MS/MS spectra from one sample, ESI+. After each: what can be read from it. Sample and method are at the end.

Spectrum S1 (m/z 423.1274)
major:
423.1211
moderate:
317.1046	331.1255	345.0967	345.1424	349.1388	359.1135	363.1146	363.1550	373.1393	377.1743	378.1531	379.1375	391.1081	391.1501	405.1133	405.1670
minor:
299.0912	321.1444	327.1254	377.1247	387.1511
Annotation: Precursor loses HCl to 387.1511, CO2 to 379.1375. Elutes at 249 s.

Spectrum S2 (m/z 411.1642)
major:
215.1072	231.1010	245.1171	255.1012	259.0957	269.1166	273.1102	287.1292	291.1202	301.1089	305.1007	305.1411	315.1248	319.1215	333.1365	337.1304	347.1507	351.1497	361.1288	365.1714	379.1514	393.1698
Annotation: Ion formula C20H27O9+; adduct and structure open. This scan alone may not settle the call. Elutes at 316 s.

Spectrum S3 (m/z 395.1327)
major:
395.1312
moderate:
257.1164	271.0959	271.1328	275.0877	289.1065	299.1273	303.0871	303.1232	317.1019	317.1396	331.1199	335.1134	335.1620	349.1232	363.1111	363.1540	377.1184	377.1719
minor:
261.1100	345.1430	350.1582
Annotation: Ion formula C19H23O9+; adduct and structure open. This scan alone may not settle the call. Elutes at 280 s.

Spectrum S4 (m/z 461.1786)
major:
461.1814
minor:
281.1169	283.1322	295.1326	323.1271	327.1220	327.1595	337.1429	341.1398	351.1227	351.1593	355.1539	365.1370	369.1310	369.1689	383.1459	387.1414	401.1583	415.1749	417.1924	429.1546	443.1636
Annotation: Best ion formula, uncertain: C24H29O9+. Confidence 0.59. Elutes at 375 s.
Ranked candidates for C24H28O9 [M+H]+: 0.13 6-Acetylpicropolin, CC(=O)OCC12C(OC(C)=O)C(=O)C(C)C3(CC(c4ccoc4)OC3=O)C1CCCC21CO1; 0.87 other
Peak assignments: m/z 281.1169 C18H17O3+ (C6H12O6 lost); m/z 283.1322 C18H19O3+ (C6H10O6 lost); m/z 295.1326 C19H19O3+ (C5H10O6 lost); m/z 323.1271 C20H19O4+ (C4H10O5 lost); m/z 327.1220 C19H19O5+ (C5H10O4 lost); m/z 337.1429 C21H21O4+ (C3H8O5 lost); m/z 351.1227 C21H19O5+ (C3H10O4 lost); m/z 355.1539 C21H23O5+ (C3H6O4 lost); m/z 365.1370 C22H21O5+ (C2H8O4 lost); m/z 369.1310 C21H21O6+ (C3H8O3 lost); m/z 369.1689 C22H25O5+ (C2H4O4 lost); m/z 383.1459 C22H23O6+ (C2H6O3 lost); m/z 387.1414 C21H23O7+ (C3H6O2 lost); m/z 401.1583 C22H25O7+ (C2H4O2 lost); m/z 415.1749 C23H27O7+ (CH2O2 lost); m/z 461.1814 C24H29O9+ (precursor)

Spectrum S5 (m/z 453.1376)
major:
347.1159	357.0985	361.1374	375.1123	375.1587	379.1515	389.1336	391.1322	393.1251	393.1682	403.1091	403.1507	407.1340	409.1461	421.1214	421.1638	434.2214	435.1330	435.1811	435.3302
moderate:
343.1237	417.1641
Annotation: Precursor loses CO2 to 409.1461. Elutes at 250 s.

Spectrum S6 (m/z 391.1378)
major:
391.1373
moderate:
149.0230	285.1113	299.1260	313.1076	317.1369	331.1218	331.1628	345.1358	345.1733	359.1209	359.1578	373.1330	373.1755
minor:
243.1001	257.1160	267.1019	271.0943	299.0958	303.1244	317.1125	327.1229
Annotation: Likely formula C20H22O8 ([M+H]+, ion C20H23O8+). Elutes at 281 s.

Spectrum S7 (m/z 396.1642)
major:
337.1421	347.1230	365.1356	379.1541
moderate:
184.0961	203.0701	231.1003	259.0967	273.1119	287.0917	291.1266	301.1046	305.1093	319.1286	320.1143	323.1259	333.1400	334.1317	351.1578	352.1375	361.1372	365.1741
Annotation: Best ion formula, uncertain: C19H26NO8+. Another ion of the same compound would help confirm this. Elutes at 243 s.

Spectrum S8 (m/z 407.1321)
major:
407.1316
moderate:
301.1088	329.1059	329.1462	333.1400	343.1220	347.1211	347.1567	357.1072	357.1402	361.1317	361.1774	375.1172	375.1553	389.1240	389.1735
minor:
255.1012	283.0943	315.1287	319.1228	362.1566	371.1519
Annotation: Best ion formula, uncertain: C20H23O9+. This scan alone may not settle the call. Elutes at 243 s.

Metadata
Source given for the study: environmental samples
Acquired on: Q Exactive
Material: deep seawater dissolved organic matter
Setting: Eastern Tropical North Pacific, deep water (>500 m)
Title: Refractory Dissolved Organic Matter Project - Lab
Tags: dissolved organic matter
